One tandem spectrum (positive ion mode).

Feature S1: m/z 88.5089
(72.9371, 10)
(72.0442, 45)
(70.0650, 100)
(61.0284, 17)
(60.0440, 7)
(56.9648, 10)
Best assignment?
No formula scored well. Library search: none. Eluted at 14.7 min.

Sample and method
Listed for the study as a whole: Aspergillaceae sp., Meruliaceae sp.
MS platform: Q Exactive Plus
Material: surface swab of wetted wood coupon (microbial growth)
Method: reverse phase LC-MS/MS, Q Exactive Plus
Extract: ethanol swab extract
Title: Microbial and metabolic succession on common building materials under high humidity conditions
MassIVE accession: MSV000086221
